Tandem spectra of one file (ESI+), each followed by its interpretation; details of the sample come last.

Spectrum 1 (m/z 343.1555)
[105.034, 16.7] (C7H5O+)
[163.076, 100.0] (C10H11O2+)
[164.074, 13.2]
[189.116, 4.6]
Which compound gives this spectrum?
[M+H]+ of C20H22O5; best candidate, uncertain: Di(propylene glycol) dibenzoate, CC(COCC(C)OC(=O)c1ccccc1)OC(=O)c1ccccc1. This scan alone may not settle the call. (p = 0.63). Observed at 2.0 min.
Structure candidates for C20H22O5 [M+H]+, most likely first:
  Di(propylene glycol) dibenzoate, CC(COCC(C)OC(=O)c1ccccc1)OC(=O)c1ccccc1: 63%
  none of these: 37%

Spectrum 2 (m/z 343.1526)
[105.012, 7.0]
[105.033, 15.9] (C7H5O+)
[163.074, 100.0] (C10H11O2+)
[164.078, 14.6]
[181.053, 9.9]
[214.975, 4.1]
[325.077, 5.2]
Identity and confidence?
[M+H]+ of C20H22O5; best candidate, uncertain: Di(propylene glycol) dibenzoate, CC(COCC(C)OC(=O)c1ccccc1)OC(=O)c1ccccc1. This scan alone may not settle the call. (p = 0.59). Observed at 2.0 min.
Structure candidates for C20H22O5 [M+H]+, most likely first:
  Di(propylene glycol) dibenzoate, CC(COCC(C)OC(=O)c1ccccc1)OC(=O)c1ccccc1: 59%
  2-(2-benzoyloxypropoxy)propyl benzoate, CC(COC(=O)c1ccccc1)OCC(C)OC(=O)c1ccccc1: 5%
  none of these: 36%

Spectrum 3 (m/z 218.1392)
[78.873, 5.4]
[95.049, 11.4] (C6H7O+)
[95.089, 11.7]
[103.025, 7.8]
[105.038, 19.1]
[113.064, 12.1]
[125.045, 9.4]
[160.980, 9.6]
[163.047, 14.1]
[178.999, 11.0]
[181.083, 15.9]
[181.117, 9.6]
[183.100, 100.0] (C10H15O3+)
[183.141, 20.2]
[184.106, 11.9]
[198.078, 7.2]
[199.106, 14.6]
[200.128, 11.9] (C10H18NO3+)
[201.113, 26.0] (C10H17O4+)
[202.134, 7.8]
Which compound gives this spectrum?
Tentative composition C10H20NO4+. (p = 0.87). Observed at 2.0 min.

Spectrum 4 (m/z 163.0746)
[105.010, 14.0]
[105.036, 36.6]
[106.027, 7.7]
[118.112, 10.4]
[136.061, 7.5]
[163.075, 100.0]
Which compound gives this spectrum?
Composition C10H11O2+; not identified further. This scan alone may not settle the call. Observed at 2.0 min.

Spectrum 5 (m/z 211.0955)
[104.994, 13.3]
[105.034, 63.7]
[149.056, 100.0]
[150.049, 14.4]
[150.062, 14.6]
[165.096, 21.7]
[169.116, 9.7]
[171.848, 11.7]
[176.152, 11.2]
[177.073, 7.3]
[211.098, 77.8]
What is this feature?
Composition C11H15O4+; not identified further. This scan alone may not settle the call. Some main peaks are unassigned, so the spectrum may be mixed. Observed at 2.1 min.

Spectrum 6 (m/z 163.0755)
[105.033, 30.7] (C7H5O+)
[119.080, 9.4]
[163.076, 100.0] (precursor)
What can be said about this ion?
C10H11O2+; most likely C10H10O2 as [M+H]+. No structure assigned. This scan alone may not settle the call. (p = 0.76). Observed at 2.1 min.
Structure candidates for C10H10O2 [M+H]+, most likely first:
  Allyl benzoate, C=CCOC(=O)c1ccccc1: 20%
  Benzoylacetone, CC(=O)CC(=O)c1ccccc1: 9%
  1-(7-methoxycyclohepta-1,3,4,6-tetraen-1-yl)ethanone, COC1=CC=C=CC=C1C(C)=O: 4%
  none of these: 67%

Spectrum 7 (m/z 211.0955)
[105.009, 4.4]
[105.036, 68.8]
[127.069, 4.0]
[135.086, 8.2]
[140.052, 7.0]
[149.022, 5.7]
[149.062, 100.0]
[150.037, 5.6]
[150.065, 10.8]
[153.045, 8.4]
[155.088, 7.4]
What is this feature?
Composition C11H15O4+; not identified further. This scan alone may not settle the call. Some main peaks are unassigned, so the spectrum may be mixed. Observed at 2.1 min.

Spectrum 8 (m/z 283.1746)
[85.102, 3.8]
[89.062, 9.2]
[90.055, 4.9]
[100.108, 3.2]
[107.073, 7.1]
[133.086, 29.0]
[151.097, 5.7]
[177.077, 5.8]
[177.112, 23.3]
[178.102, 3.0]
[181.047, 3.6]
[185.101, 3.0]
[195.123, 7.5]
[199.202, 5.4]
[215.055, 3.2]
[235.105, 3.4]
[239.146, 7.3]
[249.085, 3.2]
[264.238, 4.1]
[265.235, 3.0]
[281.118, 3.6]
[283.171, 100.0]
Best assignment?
Fragments with one fitting formula: 90.055 C3H8NO2+, 85.102 C6H13+. Observed at 2.1 min.

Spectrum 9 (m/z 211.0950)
[95.082, 9.2]
[99.032, 10.8]
[105.033, 62.8] (C7H5O+ benzoyl)
[106.037, 21.7]
[107.030, 8.8]
[143.992, 11.1]
[149.061, 100.0] (C9H9O2+ from *CCOC(=O)c1ccccc1)
[150.059, 36.7]
[153.055, 14.5] (C8H9O3+)
[165.053, 8.3] (C9H9O3+)
[165.088, 6.2]
[166.123, 9.5]
[167.064, 9.7]
[169.076, 7.9]
[169.132, 8.8]
[173.072, 4.2]
[177.090, 5.6]
[193.110, 9.2]
[194.072, 7.6]
[209.072, 12.0]
[209.104, 10.9]
[211.096, 38.5] (precursor)
Best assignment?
Likely 2-(2-Hydroxyethoxy)ethyl benzoate, O=C(OCCOCCO)c1ccccc1 (C11H14O4, [M+H]+). This scan alone may not settle the call. (p = 0.77). Observed at 2.1 min.
Structure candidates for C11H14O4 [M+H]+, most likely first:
  2-(2-Hydroxyethoxy)ethyl benzoate, O=C(OCCOCCO)c1ccccc1: 77%
  none of these: 23%

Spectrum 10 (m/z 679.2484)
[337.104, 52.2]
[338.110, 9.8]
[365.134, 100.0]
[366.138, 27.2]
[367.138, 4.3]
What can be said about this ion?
Tentative composition C35H35N8O5S+. This scan alone may not settle the call. (p = 0.63). Observed at 2.1 min.
Structure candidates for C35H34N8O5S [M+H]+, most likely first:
  [C-]#[N+]C(=Cc1cc2c(s1)-c1ccc(N(C)CCOC(=O)NCc3ccc(COc4nc(N)nc5nc[nH]c45)cc3)cc1C2(C)C)C(=O)OC: 21%
  COC(=O)C(C#N)=Cc1cc2c(s1)-c1ccc(N(C)CCOC(=O)NCc3ccc(COc4nc(N)nc5nc[nH]c45)cc3)cc1C2(C)C: 6%
  none of these: 73%

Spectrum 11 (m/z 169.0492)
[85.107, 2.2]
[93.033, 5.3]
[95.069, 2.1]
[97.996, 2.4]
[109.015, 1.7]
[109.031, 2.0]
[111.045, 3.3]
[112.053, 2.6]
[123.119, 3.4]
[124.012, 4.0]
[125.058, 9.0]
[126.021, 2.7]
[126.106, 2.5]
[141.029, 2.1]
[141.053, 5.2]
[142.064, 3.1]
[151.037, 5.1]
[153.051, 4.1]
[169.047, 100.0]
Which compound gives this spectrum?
Candidate ion formulas, none certain: C8H9O4+ (34% of fragment height). Top candidate: [M+H]+ of C8H8O4. Assuming C8H9O4+: fragment formulas: 141.053 C7H9O3+, 125.058 C7H9O2+, 111.045 C6H7O2+, 93.033 C6H5O+. Observed at 2.1 min.

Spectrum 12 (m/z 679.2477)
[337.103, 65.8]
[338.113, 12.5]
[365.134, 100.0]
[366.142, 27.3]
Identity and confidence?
Tentative composition C35H35N8O5S+. This scan alone may not settle the call. (p = 0.64). Observed at 2.1 min.
Structure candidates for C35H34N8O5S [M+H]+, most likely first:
  [C-]#[N+]C(=Cc1cc2c(s1)-c1ccc(N(C)CCOC(=O)NCc3ccc(COc4nc(N)nc5nc[nH]c45)cc3)cc1C2(C)C)C(=O)OC: 21%
  COC(=O)C(C#N)=Cc1cc2c(s1)-c1ccc(N(C)CCOC(=O)NCc3ccc(COc4nc(N)nc5nc[nH]c45)cc3)cc1C2(C)C: 6%
  none of these: 73%

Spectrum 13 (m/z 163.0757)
[99.081, 18.5]
[105.033, 65.0] (C7H5O+)
[106.033, 14.7]
[163.076, 100.0] (precursor)
Identity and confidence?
Tentative composition C10H11O2+. (p = 0.68). Observed at 2.1 min.
Structure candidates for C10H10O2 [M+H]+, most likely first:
  Allyl benzoate, C=CCOC(=O)c1ccccc1: 25%
  Benzoylacetone, CC(=O)CC(=O)c1ccccc1: 7%
  1-(7-methoxycyclohepta-1,3,4,6-tetraen-1-yl)ethanone, COC1=CC=C=CC=C1C(C)=O: 6%
  none of these: 62%

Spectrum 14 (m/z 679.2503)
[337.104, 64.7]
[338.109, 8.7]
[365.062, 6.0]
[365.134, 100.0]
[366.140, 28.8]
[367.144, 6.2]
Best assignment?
Tentative composition C35H35N8O5S+. This scan alone may not settle the call. (p = 0.69). Observed at 2.1 min.
Structure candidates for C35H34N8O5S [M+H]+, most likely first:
  [C-]#[N+]C(=Cc1cc2c(s1)-c1ccc(N(C)CCOC(=O)NCc3ccc(COc4nc(N)nc5nc[nH]c45)cc3)cc1C2(C)C)C(=O)OC: 24%
  COC(=O)C(C#N)=Cc1cc2c(s1)-c1ccc(N(C)CCOC(=O)NCc3ccc(COc4nc(N)nc5nc[nH]c45)cc3)cc1C2(C)C: 7%
  none of these: 69%

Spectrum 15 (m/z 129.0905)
[83.091, 10.0]
[111.080, 21.9] (C7H11O+)
[112.089, 13.1]
[129.092, 100.0] (precursor)
Which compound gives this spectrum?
C7H13O2+; most likely C7H12O2 as [M+H]+. No structure assigned. (p = 0.82). Observed at 2.2 min.
Structure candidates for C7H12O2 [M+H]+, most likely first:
  5-propyloxolan-2-one, CCCC1CCC(=O)O1: 26%
  2-methylhexa-1,5-diene-3,4-diol, C=CC(O)C(O)C(=C)C: 5%
  2,5,5-trimethyloxolan-3-one, CC1OC(C)(C)CC1=O: 3%
  none of these: 66%

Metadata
Species: Homo sapiens
Instrument: maXis
Clinical group: deceased
Material: skin swab
Treatment: decomposition of donor body outdoors
Method: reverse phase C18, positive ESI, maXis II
Extract: 80% methanol
Title: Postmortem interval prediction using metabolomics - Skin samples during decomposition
